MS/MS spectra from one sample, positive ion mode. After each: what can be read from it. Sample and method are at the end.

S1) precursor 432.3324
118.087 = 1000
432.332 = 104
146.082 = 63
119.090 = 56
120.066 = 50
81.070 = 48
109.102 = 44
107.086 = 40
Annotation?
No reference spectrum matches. Formula candidates: C23H46NO6+ (91% of fragment height). Under C23H46NO6+: fragments: 109.102 C8H13+, 107.086 C8H11+, 81.070 C6H9+. Retention time: 202 s.

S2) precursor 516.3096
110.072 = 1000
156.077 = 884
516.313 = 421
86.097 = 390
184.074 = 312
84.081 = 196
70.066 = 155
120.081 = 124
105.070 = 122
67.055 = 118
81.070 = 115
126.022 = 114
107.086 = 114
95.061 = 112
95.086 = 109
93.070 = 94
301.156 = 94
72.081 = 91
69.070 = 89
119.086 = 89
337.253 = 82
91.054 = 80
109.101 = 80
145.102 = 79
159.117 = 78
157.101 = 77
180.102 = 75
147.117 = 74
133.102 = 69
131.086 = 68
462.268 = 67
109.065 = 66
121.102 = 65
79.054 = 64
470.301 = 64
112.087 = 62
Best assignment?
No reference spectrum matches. Formula candidates: C28H42N3O6+ (96% of fragment height). Low-mass fragments fit 159.117 C12H15+, 157.101 C12H13+, 156.077 C6H10N3O2+, 147.117 C11H15+, 145.102 C11H13+, 133.102 C10H13+, 131.086 C10H11+, 121.102 C9H13+, 120.081 C8H10N+, 119.086 C9H11+, 112.087 C5H10N3+, 110.072 C5H8N3+, 109.101 C8H13+, 109.065 C7H9O+, 107.086 C8H11+, 105.070 C8H9+, 95.086 C7H11+, 95.061 C5H7N2+, 93.070 C7H9+, 91.054 C7H7+, 86.097 C5H12N+, 84.081 C5H10N+, 81.070 C6H9+, 79.054 C6H7+, 72.081 C4H10N+, 70.066 C4H8N+, 69.070 C5H9+, 67.055 C5H7+. Retention time: 204 s.

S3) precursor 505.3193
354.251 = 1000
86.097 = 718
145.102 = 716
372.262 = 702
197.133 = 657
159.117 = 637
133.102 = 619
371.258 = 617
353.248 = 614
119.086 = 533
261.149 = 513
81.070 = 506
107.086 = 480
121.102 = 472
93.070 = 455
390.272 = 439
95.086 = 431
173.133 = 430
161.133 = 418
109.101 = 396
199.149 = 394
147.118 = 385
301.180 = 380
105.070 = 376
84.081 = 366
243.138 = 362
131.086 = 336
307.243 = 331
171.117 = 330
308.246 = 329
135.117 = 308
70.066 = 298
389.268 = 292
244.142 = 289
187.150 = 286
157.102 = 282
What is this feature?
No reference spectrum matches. No confident formula. Low-mass fragments fit 173.133 C13H17+, 171.117 C13H15+, 161.133 C12H17+, 159.117 C12H15+, 157.102 C12H13+, 147.118 C11H15+, 145.102 C11H13+, 135.117 C10H15+, 133.102 C10H13+, 131.086 C10H11+, 121.102 C9H13+, 119.086 C9H11+, 109.101 C8H13+, 107.086 C8H11+, 105.070 C8H9+, 95.086 C7H11+, 93.070 C7H9+, 86.097 C5H12N+, 84.081 C5H10N+, 81.070 C6H9+, 70.066 C4H8N+. Retention time: 205 s.

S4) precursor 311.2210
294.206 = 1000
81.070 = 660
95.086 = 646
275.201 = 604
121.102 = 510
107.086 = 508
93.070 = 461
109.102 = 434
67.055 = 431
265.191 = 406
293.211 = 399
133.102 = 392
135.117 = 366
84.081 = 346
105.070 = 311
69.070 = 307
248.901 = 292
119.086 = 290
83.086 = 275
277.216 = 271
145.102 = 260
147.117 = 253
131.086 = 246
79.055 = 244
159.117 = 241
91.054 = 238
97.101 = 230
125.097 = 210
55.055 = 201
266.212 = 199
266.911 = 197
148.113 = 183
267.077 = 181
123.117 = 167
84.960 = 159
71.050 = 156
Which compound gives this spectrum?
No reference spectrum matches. No confident formula. Losses from the precursor: H2O to 293.211, 2 H2O to 275.201. Low-mass fragments fit 148.113 C10H14N+, 147.117 C11H15+, 135.117 C10H15+, 133.102 C10H13+, 125.097 C8H13O+, 123.117 C9H15+, 121.102 C9H13+, 119.086 C9H11+, 109.102 C8H13+, 107.086 C8H11+, 105.070 C8H9+, 97.101 C7H13+, 95.086 C7H11+, 93.070 C7H9+, 91.054 C7H7+, 84.081 C5H10N+, 83.086 C6H11+, 81.070 C6H9+, 79.055 C6H7+, 71.050 C4H7O+, 69.070 C5H9+, 67.055 C5H7+, 55.055 C4H7+. Retention time: 213 s.

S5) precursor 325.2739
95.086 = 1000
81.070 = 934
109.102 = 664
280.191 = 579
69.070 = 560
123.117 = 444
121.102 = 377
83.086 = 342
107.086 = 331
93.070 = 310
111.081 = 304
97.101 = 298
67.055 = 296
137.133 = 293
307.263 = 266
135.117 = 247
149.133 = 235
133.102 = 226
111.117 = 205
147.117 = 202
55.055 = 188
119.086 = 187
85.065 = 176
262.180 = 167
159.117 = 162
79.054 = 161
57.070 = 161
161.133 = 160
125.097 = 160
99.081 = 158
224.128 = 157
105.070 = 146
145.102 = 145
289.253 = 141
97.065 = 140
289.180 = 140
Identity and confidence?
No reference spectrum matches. No confident formula. Losses from the precursor: H2O to 307.263, 2 H2O to 289.253. Low-mass fragments fit 149.133 C11H17+, 137.133 C10H17+, 135.117 C10H15+, 125.097 C8H13O+, 123.117 C9H15+, 121.102 C9H13+, 119.086 C9H11+, 111.117 C8H15+, 111.081 C7H11O+, 109.102 C8H13+, 107.086 C8H11+, 105.070 C8H9+, 99.081 C6H11O+, 97.101 C7H13+, 97.065 C6H9O+, 95.086 C7H11+, 93.070 C7H9+, 85.065 C5H9O+, 83.086 C6H11+, 81.070 C6H9+, 79.054 C6H7+, 69.070 C5H9+, 67.055 C5H7+, 57.070 C4H9+, 55.055 C4H7+. Retention time: 214 s.

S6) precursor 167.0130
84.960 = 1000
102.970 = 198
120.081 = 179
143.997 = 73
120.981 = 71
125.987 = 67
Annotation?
Reads as calcium adduct ion (CaC5H7N2O2+). Retention time: 223 s.

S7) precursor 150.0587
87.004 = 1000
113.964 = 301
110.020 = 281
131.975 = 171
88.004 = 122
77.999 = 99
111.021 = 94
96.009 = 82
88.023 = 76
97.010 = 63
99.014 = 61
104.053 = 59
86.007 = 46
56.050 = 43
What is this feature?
Composition C5H12NO2S+; not identified further. Much of the strong signal is not assigned to this ion. Retention time: 236 s.

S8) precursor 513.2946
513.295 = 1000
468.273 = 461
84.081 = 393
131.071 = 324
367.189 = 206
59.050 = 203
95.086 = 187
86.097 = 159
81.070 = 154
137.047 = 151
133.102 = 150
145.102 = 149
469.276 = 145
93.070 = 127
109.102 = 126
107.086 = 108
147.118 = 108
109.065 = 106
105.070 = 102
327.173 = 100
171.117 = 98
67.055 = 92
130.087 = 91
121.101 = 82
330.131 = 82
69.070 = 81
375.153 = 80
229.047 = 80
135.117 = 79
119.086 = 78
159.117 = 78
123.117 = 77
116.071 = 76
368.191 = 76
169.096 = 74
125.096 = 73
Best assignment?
Ion formula probably C27H42N2NaO6+. This ion alone may not settle the call. Retention time: 238 s.
Fragment ions: 59.050: C3H7O+; 67.055: C5H7+; 69.070: C5H9+; 81.070: C6H9+; 84.081: C5H10N+; 86.097: C5H12N+; 93.070: C7H9+; 95.086: C7H11+; 105.070: C8H9+; 107.086: C8H11+; 109.065: C7H9O+; 109.102: C8H13+; 116.071: C5H10NO2+; 119.086: C9H11+; 121.101: C9H13+; 123.117: C9H15+; 125.096: C8H13O+; 130.087: C6H12NO2+; 131.071: C6H11O3+; 133.102: C10H13+; 135.117: C10H15+; 145.102: C11H13+; 147.118: C11H15+; 159.117: C12H15+; 169.096: C6H14N2NaO2+; 171.117: C13H15+; 229.047: C11H10NaO4+; 330.131: C16H21NNaO5+; 375.153: C17H24N2NaO6+; 468.273: C26H39NNaO5+ (CH3NO lost); 513.295: C27H42N2NaO6+ (precursor)

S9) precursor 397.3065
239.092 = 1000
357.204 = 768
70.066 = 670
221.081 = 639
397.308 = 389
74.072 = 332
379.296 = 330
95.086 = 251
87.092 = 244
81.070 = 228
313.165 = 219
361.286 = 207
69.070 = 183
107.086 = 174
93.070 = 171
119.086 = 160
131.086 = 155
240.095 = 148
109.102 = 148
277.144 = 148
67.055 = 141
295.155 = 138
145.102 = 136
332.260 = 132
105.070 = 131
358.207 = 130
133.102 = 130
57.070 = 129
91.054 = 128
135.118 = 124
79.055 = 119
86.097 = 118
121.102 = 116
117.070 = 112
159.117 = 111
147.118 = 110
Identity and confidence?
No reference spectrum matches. No confident formula. Losses from the precursor: H2O to 379.296, 2 H2O to 361.286. Low-mass fragments fit 159.117 C12H15+, 147.118 C11H15+, 145.102 C11H13+, 135.118 C10H15+, 133.102 C10H13+, 131.086 C10H11+, 121.102 C9H13+, 119.086 C9H11+, 117.070 C9H9+, 109.102 C8H13+, 107.086 C8H11+, 105.070 C8H9+, 95.086 C7H11+, 93.070 C7H9+, 91.054 C7H7+, 87.092 C4H11N2+, 86.097 C5H12N+, 81.070 C6H9+, 79.055 C6H7+, 74.072 C2H8N3+, 70.066 C4H8N+, 69.070 C5H9+, 67.055 C5H7+, 57.070 C4H9+. Retention time: 246 s.

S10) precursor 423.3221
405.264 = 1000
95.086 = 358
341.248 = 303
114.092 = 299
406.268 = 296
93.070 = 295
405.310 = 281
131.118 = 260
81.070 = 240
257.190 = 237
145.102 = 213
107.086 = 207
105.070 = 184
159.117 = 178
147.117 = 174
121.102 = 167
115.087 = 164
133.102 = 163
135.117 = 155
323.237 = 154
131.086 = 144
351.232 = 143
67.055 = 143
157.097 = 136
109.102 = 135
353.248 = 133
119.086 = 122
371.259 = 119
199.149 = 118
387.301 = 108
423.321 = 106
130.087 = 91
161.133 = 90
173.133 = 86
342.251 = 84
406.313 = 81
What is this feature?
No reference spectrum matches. No confident formula. Losses from the precursor: 2 H2O to 387.301. Low-mass fragments fit 173.133 C13H17+, 161.133 C12H17+, 159.117 C12H15+, 147.117 C11H15+, 145.102 C11H13+, 135.117 C10H15+, 133.102 C10H13+, 131.118 C6H15N2O+, 131.086 C10H11+, 130.087 C6H12NO2+, 121.102 C9H13+, 119.086 C9H11+, 115.087 C5H11N2O+, 114.092 C6H12NO+, 109.102 C8H13+, 107.086 C8H11+, 105.070 C8H9+, 95.086 C7H11+, 93.070 C7H9+, 81.070 C6H9+, 67.055 C5H7+. Retention time: 249 s.

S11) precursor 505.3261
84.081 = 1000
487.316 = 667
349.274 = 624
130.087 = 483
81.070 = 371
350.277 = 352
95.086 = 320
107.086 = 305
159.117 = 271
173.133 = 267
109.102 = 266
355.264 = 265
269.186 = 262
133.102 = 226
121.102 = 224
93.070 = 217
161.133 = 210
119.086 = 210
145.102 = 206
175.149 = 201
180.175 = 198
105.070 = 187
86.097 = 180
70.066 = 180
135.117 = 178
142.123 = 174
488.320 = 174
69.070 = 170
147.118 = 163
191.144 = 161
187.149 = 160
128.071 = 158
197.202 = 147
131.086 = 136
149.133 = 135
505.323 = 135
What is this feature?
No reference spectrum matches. Formula candidates: C28H45N2O6+ (100% of fragment height). Losses from the precursor: H2O to 487.316. Low-mass fragments fit 173.133 C13H17+, 161.133 C12H17+, 159.117 C12H15+, 149.133 C11H17+, 147.118 C11H15+, 145.102 C11H13+, 142.123 C8H16NO+, 135.117 C10H15+, 133.102 C10H13+, 131.086 C10H11+, 130.087 C6H12NO2+, 128.071 C6H10NO2+, 121.102 C9H13+, 119.086 C9H11+, 109.102 C8H13+, 107.086 C8H11+, 105.070 C8H9+, 95.086 C7H11+, 93.070 C7H9+, 86.097 C5H12N+, 84.081 C5H10N+, 81.070 C6H9+, 70.066 C4H8N+, 69.070 C5H9+. Retention time: 253 s.

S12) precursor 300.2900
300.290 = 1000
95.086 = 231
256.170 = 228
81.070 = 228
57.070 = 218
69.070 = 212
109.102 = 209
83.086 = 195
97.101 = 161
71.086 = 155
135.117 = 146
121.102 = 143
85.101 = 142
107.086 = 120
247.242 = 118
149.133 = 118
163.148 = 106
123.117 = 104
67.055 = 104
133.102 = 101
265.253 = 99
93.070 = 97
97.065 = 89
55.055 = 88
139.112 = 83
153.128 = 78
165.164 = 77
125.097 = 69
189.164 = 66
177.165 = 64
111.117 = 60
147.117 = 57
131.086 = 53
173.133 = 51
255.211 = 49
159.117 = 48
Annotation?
A weak lead: FA 18:1, C18H34O2, [M+NH4]+. Retention time: 264 s.
Fragment ions: 55.055: C4H7+; 57.070: C4H9+; 67.055: C5H7+; 69.070: C5H9+; 71.086: C5H11+; 81.070: C6H9+; 83.086: C6H11+; 85.101: C6H13+; 93.070: C7H9+; 95.086: C7H11+; 97.065: C6H9O+; 97.101: C7H13+; 107.086: C8H11+; 109.102: C8H13+; 111.117: C8H15+; 121.102: C9H13+; 123.117: C9H15+; 125.097: C8H13O+; 133.102: C10H13+; 135.117: C10H15+; 139.112: C9H15O+; 147.117: C11H15+; 149.133: C11H17+; 153.128: C10H17O+; 163.148: C12H19+; 247.242: C18H31+ (2 H2O + NH3 lost); 265.253: C18H33O+ (H2O + NH3 lost); 300.290: C18H38NO2+ (precursor)

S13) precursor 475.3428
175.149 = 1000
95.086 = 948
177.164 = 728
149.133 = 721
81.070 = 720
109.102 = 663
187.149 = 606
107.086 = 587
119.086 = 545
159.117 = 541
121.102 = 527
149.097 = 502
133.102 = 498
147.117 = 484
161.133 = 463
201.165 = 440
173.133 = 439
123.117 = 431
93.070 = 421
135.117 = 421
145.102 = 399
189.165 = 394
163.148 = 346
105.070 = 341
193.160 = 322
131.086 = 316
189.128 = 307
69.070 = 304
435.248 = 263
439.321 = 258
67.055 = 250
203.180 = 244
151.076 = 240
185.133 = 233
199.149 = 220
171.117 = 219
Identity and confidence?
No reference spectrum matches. No confident formula. Losses from the precursor: 2 H2O to 439.321. Low-mass fragments fit 173.133 C13H17+, 171.117 C13H15+, 163.148 C12H19+, 161.133 C12H17+, 159.117 C12H15+, 149.133 C11H17+, 149.097 C10H13O+, 147.117 C11H15+, 145.102 C11H13+, 135.117 C10H15+, 133.102 C10H13+, 131.086 C10H11+, 123.117 C9H15+, 121.102 C9H13+, 119.086 C9H11+, 109.102 C8H13+, 107.086 C8H11+, 105.070 C8H9+, 95.086 C7H11+, 93.070 C7H9+, 81.070 C6H9+, 69.070 C5H9+, 67.055 C5H7+. Retention time: 282 s.

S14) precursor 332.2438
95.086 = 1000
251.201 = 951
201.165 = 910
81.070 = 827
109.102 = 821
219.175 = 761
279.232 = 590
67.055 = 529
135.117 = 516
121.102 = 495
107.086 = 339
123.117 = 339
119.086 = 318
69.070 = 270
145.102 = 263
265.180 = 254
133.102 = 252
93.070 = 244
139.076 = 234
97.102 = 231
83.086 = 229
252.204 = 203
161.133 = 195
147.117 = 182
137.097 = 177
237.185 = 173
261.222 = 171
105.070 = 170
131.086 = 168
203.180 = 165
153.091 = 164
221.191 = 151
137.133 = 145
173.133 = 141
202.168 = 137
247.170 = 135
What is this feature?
Tentatively 6-oxoheptadecanedioic acid, O=C(O)CCCCCCCCCCC(=O)CCCCC(=O)O or a related isomer (C17H30O5, [M+NH4]+). Retention time: 284 s.
Fragment ions: 67.055: C5H7+; 69.070: C5H9+; 81.070: C6H9+; 83.086: C6H11+; 93.070: C7H9+; 95.086: C7H11+; 97.102: C7H13+; 105.070: C8H9+; 107.086: C8H11+; 109.102: C8H13+; 119.086: C9H11+; 121.102: C9H13+; 123.117: C9H15+; 131.086: C10H11+; 133.102: C10H13+; 135.117: C10H15+; 137.097: C9H13O+; 137.133: C10H17+; 139.076: C8H11O2+; 145.102: C11H13+; 147.117: C11H15+; 153.091: C9H13O2+; 161.133: C12H17+; 173.133: C13H17+; 201.165: C15H21+; 203.180: C15H23+; 219.175: C15H23O+; 221.191: C15H25O+; 237.185: C15H25O2+ (C2H9NO3 lost); 247.170: C16H23O2+ (CH11NO3 lost); 251.201: C16H27O2+ (CH7NO3 lost); 265.180: C16H25O3+ (CH9NO2 lost)

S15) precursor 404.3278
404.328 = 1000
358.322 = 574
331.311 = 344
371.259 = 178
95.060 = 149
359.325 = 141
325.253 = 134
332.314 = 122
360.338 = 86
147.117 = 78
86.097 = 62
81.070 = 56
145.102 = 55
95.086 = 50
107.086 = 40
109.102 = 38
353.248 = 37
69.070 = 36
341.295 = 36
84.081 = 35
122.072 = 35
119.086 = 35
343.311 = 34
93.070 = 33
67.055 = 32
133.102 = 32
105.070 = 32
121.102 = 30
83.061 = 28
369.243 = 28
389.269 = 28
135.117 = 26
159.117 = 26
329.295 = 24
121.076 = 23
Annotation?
Ion formula probably C24H42N3O2+. Retention time: 285 s.
Fragment ions: 67.055: C5H7+; 69.070: C5H9+; 81.070: C6H9+; 83.061: C4H7N2+; 84.081: C5H10N+; 86.097: C5H12N+; 93.070: C7H9+; 95.060: C5H7N2+; 95.086: C7H11+; 105.070: C8H9+; 107.086: C8H11+; 109.102: C8H13+; 119.086: C9H11+; 121.076: C7H9N2+; 121.102: C9H13+; 122.072: C6H8N3+; 133.102: C10H13+; 135.117: C10H15+; 145.102: C11H13+; 147.117: C11H15+; 159.117: C12H15+; 325.253: C23H33O+ (CH9N3O lost); 329.295: C22H37N2+ (C2H5NO2 lost); 331.311: C22H39N2+ (C2H3NO2 lost); 341.295: C23H37N2+ (CH5NO2 lost); 343.311: C23H39N2+ (CH3NO2 lost); 358.322: C23H40N3+ (CH2O2 lost); 360.338: C23H42N3+ (CO2 lost); 404.328: C24H42N3O2+ (precursor)
Possible structures for C24H41N3O2 [M+H]+ (probability): CCCCCCCCC=CCCCCCCCC1NC(C(=O)O)Cc2[nH]cnc21 (in silico) 10%; CCCCCC=CCC=CCCCCCCCCNC(Cc1cnc[nH]1)C(=O)O (in silico) 4%; not listed 86%

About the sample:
Organism: Mus musculus
Acquired on: Q-Exactive
Sample metadata: material: feces
Title: assorted dataset
